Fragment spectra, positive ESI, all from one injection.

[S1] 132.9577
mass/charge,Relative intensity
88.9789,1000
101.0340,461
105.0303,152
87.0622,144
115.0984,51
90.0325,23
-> Reads as inorganic or metal-containing ion. This scan alone may not settle the call. (p = 0.71). RT 9.2 min.

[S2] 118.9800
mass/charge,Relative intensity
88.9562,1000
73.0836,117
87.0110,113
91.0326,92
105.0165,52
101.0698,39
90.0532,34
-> Reads as inorganic or metal-containing ion. (p = 0.80). RT 9.2 min.

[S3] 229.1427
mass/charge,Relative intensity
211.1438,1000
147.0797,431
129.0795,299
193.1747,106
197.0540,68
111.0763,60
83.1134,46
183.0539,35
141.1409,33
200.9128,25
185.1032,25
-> Tentative composition C12H21O4+. This scan alone may not settle the call. Much of the strong signal is not assigned to this ion. RT 9.2 min.

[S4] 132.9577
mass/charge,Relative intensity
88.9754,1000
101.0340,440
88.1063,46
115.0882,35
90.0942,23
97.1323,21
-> Reads as inorganic or metal-containing ion. This scan alone may not settle the call. (p = 0.78). RT 9.2 min.

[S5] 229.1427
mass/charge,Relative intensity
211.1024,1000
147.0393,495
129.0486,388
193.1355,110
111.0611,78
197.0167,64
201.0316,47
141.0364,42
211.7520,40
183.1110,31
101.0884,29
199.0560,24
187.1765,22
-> Tentative composition C12H21O4+. This scan alone may not settle the call. Much of the strong signal is not assigned to this ion. RT 9.2 min.

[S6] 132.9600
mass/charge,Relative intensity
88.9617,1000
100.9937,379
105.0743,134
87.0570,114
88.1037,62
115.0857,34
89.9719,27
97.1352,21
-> Reads as inorganic or metal-containing ion. This scan alone may not settle the call. (p = 0.78). RT 9.2 min.

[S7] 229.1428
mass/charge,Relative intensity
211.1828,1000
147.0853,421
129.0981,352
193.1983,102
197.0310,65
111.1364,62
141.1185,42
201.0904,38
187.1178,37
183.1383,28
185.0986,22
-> Tentative composition C12H21O4+. This scan alone may not settle the call. Much of the strong signal is not assigned to this ion. RT 9.2 min.

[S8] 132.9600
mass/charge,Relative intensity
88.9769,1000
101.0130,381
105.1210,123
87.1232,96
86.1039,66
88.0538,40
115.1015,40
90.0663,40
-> Reads as inorganic or metal-containing ion. This scan alone may not settle the call. (p = 0.78). RT 9.2 min.

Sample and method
Organism or sample type: Homo sapiens
MS platform: LTQ Orbitrap Velos (Thermo Scientific)
Run details: material: maternal plasma
Dataset: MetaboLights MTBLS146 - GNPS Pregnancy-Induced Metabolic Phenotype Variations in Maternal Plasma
